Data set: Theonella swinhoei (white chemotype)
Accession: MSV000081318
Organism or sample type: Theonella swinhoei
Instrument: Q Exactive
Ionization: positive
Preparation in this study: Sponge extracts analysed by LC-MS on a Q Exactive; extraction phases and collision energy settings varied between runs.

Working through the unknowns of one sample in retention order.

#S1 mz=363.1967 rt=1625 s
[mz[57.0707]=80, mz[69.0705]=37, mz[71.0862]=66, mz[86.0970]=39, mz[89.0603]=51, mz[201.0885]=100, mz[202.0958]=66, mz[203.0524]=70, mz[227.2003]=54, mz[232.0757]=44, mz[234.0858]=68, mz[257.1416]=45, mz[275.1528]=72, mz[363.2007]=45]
By mass alone: 89.0603 C4H9O2+, 86.0970 C5H12N+, 71.0862 C5H11+, 69.0705 C5H9+, 57.0707 C4H9+. Commonly read as 89.0603 (polyethylene glycol unit), 86.0970 (leucine or isoleucine immonium), though other structures fit.

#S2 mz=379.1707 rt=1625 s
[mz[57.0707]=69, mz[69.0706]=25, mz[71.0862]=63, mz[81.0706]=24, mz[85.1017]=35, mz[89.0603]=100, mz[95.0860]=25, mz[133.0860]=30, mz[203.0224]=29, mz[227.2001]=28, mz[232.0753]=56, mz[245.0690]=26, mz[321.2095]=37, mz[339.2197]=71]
By mass alone: 95.0860 C7H11+, 89.0603 C4H9O2+, 85.1017 C6H13+, 81.0706 C6H9+, 71.0862 C5H11+, 69.0706 C5H9+, 57.0707 C4H9+. Commonly read as 89.0603 (polyethylene glycol unit), though other structures fit.

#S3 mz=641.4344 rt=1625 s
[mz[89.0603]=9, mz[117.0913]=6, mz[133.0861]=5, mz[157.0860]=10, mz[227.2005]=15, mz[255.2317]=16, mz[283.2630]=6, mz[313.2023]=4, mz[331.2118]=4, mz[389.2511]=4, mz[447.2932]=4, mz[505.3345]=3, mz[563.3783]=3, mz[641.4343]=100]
By mass alone: 117.0913 C6H13O2+, 89.0603 C4H9O2+. Commonly read as 89.0603 (polyethylene glycol unit), though other structures fit.

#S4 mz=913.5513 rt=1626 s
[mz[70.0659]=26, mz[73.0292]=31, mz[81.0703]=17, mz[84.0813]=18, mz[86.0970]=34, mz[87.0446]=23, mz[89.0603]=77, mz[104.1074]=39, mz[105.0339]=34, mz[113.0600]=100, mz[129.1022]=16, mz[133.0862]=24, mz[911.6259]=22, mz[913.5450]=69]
By mass alone: 133.0862 C6H13O3+, 113.0600 C6H9O2+, 104.1074 C5H14NO+, 89.0603 C4H9O2+, 87.0446 C4H7O2+, 86.0970 C5H12N+, 84.0813 C5H10N+, 81.0703 C6H9+, 73.0292 C3H5O2+, 70.0659 C4H8N+. Commonly read as 133.0862 (polyethylene glycol unit), 104.1074 (choline), 89.0603 (polyethylene glycol unit), though other structures fit.

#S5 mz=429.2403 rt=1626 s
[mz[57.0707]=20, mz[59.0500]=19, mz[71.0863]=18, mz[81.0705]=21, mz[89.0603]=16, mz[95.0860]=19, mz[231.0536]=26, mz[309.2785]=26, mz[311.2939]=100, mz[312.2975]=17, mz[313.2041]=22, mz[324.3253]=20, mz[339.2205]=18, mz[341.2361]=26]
By mass alone: 95.0860 C7H11+, 89.0603 C4H9O2+, 81.0705 C6H9+, 71.0863 C5H11+, 59.0500 C3H7O+, 57.0707 C4H9+. Commonly read as 89.0603 (polyethylene glycol unit), though other structures fit.

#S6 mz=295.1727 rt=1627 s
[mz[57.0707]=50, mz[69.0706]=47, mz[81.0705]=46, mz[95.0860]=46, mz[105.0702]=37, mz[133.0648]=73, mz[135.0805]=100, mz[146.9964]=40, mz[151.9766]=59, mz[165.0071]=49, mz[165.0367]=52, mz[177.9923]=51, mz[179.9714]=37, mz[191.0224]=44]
By mass alone: 105.0702 C8H9+, 95.0860 C7H11+, 81.0705 C6H9+, 69.0706 C5H9+, 57.0707 C4H9+.

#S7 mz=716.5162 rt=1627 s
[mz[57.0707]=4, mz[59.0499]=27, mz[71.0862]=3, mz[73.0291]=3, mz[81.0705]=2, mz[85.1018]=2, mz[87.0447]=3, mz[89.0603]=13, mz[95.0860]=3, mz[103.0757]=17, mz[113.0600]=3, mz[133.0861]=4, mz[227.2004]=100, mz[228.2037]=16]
By mass alone: 103.0757 C5H11O2+, 89.0603 C4H9O2+, 59.0499 C3H7O+.

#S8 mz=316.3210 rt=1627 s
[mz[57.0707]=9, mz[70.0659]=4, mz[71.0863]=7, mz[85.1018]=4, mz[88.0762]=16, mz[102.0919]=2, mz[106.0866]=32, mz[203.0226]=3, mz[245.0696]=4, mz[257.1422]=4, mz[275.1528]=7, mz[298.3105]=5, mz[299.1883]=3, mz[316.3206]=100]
By mass alone: 106.0866 C4H12NO2+, 102.0919 C5H12NO+, 88.0762 C4H10NO+, 85.1018 C6H13+, 71.0863 C5H11+, 70.0659 C4H8N+, 57.0707 C4H9+.
